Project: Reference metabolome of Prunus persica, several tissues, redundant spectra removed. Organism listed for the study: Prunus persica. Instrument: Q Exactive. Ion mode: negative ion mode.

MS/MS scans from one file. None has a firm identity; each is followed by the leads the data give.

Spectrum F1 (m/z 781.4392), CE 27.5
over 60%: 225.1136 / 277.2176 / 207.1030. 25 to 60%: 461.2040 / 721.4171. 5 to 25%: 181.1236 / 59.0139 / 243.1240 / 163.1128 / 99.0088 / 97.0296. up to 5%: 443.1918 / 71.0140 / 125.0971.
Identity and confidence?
Best ion formula, uncertain: C41H65O14-.
Peak assignments: m/z 721.4171 C39H61O12- (loss of C2H4O2); m/z 461.2040 C21H33O11-; m/z 443.1918 C21H31O10-; m/z 277.2176 C18H29O2-; m/z 243.1240 C12H19O5-; m/z 225.1136 C12H17O4-; m/z 207.1030 C12H15O3-; m/z 181.1236 C11H17O2-; m/z 163.1128 C11H15O-; m/z 99.0088 C4H3O3-; m/z 97.0296 C5H5O2-; m/z 71.0140 C3H3O2-; m/z 59.0139 C2H3O2-

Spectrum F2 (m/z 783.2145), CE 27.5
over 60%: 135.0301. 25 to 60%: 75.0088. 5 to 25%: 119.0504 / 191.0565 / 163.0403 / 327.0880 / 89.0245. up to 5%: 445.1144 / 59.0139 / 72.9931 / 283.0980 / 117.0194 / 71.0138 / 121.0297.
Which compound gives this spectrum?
Best ion formula, uncertain: C38H39O18-.
Peak assignments: m/z 445.1144 C22H21O10-; m/z 327.0880 C18H15O6-; m/z 191.0565 C7H11O6-; m/z 163.0403 C9H7O3-; m/z 135.0301 C4H7O5-; m/z 119.0504 C8H7O-; m/z 89.0245 C3H5O3-; m/z 75.0088 C2H3O3-

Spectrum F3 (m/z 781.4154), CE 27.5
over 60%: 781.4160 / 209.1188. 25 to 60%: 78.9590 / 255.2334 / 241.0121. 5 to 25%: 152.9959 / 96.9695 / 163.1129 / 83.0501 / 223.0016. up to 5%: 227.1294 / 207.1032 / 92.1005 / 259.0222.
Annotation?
Tentatively the lipid PI 28:2;O2 (C37H67O15P, [M-H]-).
Peak assignments: m/z 781.4160 C37H66O15P- precursor; m/z 255.2334 C16H31O2-; m/z 241.0121 C6H10O8P-; m/z 227.1294 C12H19O4-; m/z 223.0016 C6H8O7P-; m/z 209.1188 C12H17O3-; m/z 207.1032 C12H15O3-; m/z 163.1129 C11H15O-; m/z 152.9959 C3H6O5P-; m/z 96.9695 H2O4P-; m/z 83.0501 C5H7O-; m/z 78.9590 O3P-

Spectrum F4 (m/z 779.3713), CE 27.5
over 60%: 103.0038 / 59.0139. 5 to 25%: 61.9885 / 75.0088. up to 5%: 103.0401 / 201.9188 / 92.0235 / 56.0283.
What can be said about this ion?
Low-mass fragments fit 103.0038 C3H3O4-, 75.0088 C2H3O3-, 59.0139 C2H3O2-.

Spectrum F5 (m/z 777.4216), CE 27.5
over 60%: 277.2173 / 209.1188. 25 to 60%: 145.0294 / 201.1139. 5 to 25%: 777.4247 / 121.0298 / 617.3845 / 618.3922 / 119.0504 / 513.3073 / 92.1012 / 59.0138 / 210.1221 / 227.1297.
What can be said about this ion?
Low-mass fragments fit 59.0138 C2H3O2-.

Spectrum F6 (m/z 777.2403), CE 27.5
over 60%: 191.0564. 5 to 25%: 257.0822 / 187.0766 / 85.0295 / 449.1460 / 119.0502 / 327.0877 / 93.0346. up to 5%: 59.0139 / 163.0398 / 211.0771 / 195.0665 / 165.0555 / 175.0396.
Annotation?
Low-mass fragments fit 93.0346 C6H5O-, 85.0295 C4H5O2-.

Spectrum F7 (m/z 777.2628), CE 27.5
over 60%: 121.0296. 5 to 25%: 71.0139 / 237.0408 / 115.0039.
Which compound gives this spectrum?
Low-mass fragments fit 115.0039 C4H3O4-, 71.0139 C3H3O2-.

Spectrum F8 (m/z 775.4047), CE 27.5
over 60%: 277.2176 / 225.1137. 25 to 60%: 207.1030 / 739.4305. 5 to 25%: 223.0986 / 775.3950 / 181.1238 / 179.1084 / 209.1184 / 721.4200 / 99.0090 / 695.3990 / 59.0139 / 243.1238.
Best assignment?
Losses from the precursor: HCl to 739.4305. Low-mass fragments fit 99.0090 C4H3O3-, 59.0139 C2H3O2-.

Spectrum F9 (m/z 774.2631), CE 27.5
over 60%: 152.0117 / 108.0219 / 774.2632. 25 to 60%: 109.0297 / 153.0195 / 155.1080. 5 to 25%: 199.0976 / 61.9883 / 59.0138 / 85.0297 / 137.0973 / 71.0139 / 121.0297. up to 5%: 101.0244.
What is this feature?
Low-mass fragments fit 155.1080 C9H15O2-, 137.0973 C9H13O-, 109.0297 C6H5O2-, 85.0297 C4H5O2-, 71.0139 C3H3O2-, 59.0138 C2H3O2-.

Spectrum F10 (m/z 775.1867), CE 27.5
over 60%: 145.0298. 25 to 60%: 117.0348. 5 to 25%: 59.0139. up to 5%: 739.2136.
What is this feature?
Best ion formula, uncertain: C33H40ClO19-.
Peak assignments: m/z 145.0298 C9H5O2-; m/z 117.0348 C8H5O-; m/z 59.0139 C2H3O2-

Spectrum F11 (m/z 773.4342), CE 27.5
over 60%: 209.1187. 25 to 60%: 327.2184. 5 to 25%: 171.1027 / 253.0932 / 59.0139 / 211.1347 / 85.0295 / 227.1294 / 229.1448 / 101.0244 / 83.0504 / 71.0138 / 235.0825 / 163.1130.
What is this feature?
Best ion formula, uncertain: C39H65O15-.
Peak assignments: m/z 327.2184 C18H31O5-; m/z 253.0932 C9H17O8-; m/z 235.0825 C9H15O7-; m/z 229.1448 C12H21O4-; m/z 227.1294 C12H19O4-; m/z 211.1347 C12H19O3-; m/z 209.1187 C12H17O3-; m/z 171.1027 C9H15O3-; m/z 163.1130 C11H15O-; m/z 101.0244 C4H5O3-; m/z 85.0295 C4H5O2-; m/z 83.0504 C5H7O-; m/z 71.0138 C3H3O2-; m/z 59.0139 C2H3O2-

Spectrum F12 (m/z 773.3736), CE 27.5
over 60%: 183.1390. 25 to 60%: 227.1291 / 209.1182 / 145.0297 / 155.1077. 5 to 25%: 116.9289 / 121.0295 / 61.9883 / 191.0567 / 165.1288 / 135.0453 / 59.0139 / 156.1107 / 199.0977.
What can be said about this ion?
Low-mass fragments fit 165.1288 C11H17O-, 155.1077 C9H15O2-, 59.0139 C2H3O2-.

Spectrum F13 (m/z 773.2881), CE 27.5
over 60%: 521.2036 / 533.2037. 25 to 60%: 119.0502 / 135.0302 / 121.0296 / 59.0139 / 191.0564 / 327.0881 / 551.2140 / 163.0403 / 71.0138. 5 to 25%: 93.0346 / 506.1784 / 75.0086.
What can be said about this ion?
Best ion formula, uncertain: C35H49O19-.
Peak assignments: m/z 551.2140 C27H35O12-; m/z 533.2037 C27H33O11-; m/z 521.2036 C26H33O11-; m/z 506.1784 C25H30O11-•; m/z 327.0881 C18H15O6-; m/z 191.0564 C7H11O6-; m/z 163.0403 C9H7O3-; m/z 135.0302 C4H7O5-; m/z 121.0296 C7H5O2-; m/z 119.0502 C8H7O-; m/z 93.0346 C6H5O-; m/z 75.0086 C2H3O3-; m/z 71.0138 C3H3O2-; m/z 59.0139 C2H3O2-

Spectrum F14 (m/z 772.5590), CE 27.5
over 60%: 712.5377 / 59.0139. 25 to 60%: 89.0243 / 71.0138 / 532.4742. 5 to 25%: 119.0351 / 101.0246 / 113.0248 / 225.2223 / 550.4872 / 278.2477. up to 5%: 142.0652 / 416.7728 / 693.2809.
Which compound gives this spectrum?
Tentatively the lipid HexCer 34:2;O3 (C40H75NO9, [M+CH3COO]-).
Peak assignments: m/z 712.5377 C40H74NO9- (loss of C2H4O2); m/z 532.4742 C34H62NO3-; m/z 225.2223 C15H29O-; m/z 119.0351 C4H7O4-; m/z 113.0248 C5H5O3-; m/z 101.0246 C4H5O3-; m/z 89.0243 C3H5O3-; m/z 71.0138 C3H3O2-; m/z 59.0139 C2H3O2-

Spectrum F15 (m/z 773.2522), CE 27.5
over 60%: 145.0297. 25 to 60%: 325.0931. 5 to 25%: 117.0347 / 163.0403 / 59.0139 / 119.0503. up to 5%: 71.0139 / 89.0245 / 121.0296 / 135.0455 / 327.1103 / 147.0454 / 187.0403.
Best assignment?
Best ion formula, uncertain: C34H45O20-.
Peak assignments: m/z 325.0931 C15H17O8-; m/z 163.0403 C9H7O3-; m/z 145.0297 C9H5O2-; m/z 119.0503 C8H7O-; m/z 117.0347 C8H5O-; m/z 59.0139 C2H3O2-

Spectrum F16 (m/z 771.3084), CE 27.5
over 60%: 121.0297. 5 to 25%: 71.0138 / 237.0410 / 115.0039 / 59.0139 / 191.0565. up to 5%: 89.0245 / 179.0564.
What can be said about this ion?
Best ion formula, uncertain: C36H51O18-.
Peak assignments: m/z 237.0410 C11H9O6-; m/z 191.0565 C7H11O6-; m/z 121.0297 C7H5O2-; m/z 115.0039 C4H3O4-; m/z 89.0245 C3H5O3-; m/z 71.0138 C3H3O2-; m/z 59.0139 C2H3O2-

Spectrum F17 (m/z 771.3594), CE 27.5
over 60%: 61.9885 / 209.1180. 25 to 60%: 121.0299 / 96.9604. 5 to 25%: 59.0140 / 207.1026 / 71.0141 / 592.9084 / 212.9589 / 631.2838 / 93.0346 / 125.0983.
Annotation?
Low-mass fragments fit 93.0346 C6H5O-, 71.0141 C3H3O2-, 59.0140 C2H3O2-.

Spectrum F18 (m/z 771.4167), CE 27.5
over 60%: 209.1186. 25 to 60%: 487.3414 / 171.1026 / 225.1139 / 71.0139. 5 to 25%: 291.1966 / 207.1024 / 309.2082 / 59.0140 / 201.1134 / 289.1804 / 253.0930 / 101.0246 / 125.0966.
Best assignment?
Best ion formula, uncertain: C39H63O15-.
Peak assignments: m/z 309.2082 C18H29O4-; m/z 291.1966 C18H27O3-; m/z 289.1804 C18H25O3-; m/z 253.0930 C9H17O8-; m/z 225.1139 C12H17O4-; m/z 209.1186 C12H17O3-; m/z 207.1024 C12H15O3-; m/z 201.1134 C10H17O4-; m/z 171.1026 C9H15O3-; m/z 125.0966 C8H13O-; m/z 101.0246 C4H5O3-; m/z 71.0139 C3H3O2-; m/z 59.0140 C2H3O2-

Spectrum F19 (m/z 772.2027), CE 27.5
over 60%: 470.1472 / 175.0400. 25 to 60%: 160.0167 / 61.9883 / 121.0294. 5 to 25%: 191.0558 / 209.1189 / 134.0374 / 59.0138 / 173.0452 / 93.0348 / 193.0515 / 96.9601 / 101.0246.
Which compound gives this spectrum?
Low-mass fragments fit 101.0246 C4H5O3-, 93.0348 C6H5O-, 59.0138 C2H3O2-.

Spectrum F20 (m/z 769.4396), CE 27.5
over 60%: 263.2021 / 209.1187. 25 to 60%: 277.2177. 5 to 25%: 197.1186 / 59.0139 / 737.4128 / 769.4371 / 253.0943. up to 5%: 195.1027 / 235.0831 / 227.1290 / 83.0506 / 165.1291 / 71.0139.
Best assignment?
Losses from the precursor: CH4O to 737.4128. Low-mass fragments fit 59.0139 C2H3O2-.

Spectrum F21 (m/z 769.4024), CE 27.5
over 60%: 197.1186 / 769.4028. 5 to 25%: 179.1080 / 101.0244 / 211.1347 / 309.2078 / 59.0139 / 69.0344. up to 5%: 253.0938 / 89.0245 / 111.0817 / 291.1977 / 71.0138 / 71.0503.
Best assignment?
Low-mass fragments fit 101.0244 C4H5O3-, 69.0344 C4H5O-, 59.0139 C2H3O2-.

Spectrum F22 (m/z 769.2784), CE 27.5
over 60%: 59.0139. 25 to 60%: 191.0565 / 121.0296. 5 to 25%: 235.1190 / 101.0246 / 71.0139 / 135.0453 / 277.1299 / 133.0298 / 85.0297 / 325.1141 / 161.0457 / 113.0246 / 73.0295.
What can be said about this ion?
Low-mass fragments fit 161.0457 C6H9O5-, 113.0246 C5H5O3-, 101.0246 C4H5O3-, 85.0297 C4H5O2-, 73.0295 C3H5O2-, 71.0139 C3H3O2-, 59.0139 C2H3O2-.

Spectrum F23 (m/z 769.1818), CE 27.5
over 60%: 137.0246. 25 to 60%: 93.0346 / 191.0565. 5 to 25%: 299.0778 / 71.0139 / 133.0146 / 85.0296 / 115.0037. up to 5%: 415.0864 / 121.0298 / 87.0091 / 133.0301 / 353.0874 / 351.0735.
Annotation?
Low-mass fragments fit 115.0037 C4H3O4-, 93.0346 C6H5O-, 85.0296 C4H5O2-, 71.0139 C3H3O2-.

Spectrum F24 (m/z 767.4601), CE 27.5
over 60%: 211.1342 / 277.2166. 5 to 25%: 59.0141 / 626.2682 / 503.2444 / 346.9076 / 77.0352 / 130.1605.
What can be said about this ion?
Low-mass fragments fit 130.1605 C8H20N-, 59.0141 C2H3O2-.

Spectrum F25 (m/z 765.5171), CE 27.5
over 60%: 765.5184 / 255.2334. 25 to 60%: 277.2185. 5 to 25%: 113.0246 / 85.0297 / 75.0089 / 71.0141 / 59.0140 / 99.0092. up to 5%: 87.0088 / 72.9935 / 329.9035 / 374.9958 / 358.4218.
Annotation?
Low-mass fragments fit 113.0246 C5H5O3-, 99.0092 C4H3O3-, 87.0088 C3H3O3-, 85.0297 C4H5O2-, 75.0089 C2H3O3-, 72.9935 C2HO3-, 71.0141 C3H3O2-, 59.0140 C2H3O2-.

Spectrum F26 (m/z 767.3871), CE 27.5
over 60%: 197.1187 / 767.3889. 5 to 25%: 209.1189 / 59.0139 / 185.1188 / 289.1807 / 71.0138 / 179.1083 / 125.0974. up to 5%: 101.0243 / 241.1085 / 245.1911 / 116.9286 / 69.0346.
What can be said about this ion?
Low-mass fragments fit 125.0974 C8H13O-, 71.0138 C3H3O2-, 59.0139 C2H3O2-.

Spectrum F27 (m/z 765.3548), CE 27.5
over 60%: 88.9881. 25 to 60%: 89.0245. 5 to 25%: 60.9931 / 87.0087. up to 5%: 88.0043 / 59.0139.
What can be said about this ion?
Low-mass fragments fit 89.0245 C3H5O3-, 87.0087 C3H3O3-.

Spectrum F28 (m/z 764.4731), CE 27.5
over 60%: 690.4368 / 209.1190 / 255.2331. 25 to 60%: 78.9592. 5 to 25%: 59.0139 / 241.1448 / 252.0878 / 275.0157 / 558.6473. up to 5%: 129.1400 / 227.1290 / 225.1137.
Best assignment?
Likely the lipid PC 28:2;O2 (C36H68NO10P, [M+CH3COO]-).
Peak assignments: m/z 690.4368 C35H65NO10P- (loss of C3H6O2); m/z 255.2331 C16H31O2-; m/z 252.0878 C12H14NO5-; m/z 241.1448 C13H21O4-; m/z 227.1290 C12H19O4-; m/z 225.1137 C12H17O4-; m/z 209.1190 C12H17O3-; m/z 78.9592 O3P-; m/z 59.0139 C2H3O2-

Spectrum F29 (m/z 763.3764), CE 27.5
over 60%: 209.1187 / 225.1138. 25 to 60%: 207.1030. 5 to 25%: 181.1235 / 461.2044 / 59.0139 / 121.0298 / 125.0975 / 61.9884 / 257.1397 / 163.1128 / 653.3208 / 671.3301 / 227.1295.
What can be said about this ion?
Low-mass fragments fit 163.1128 C11H15O-, 125.0975 C8H13O-, 59.0139 C2H3O2-.
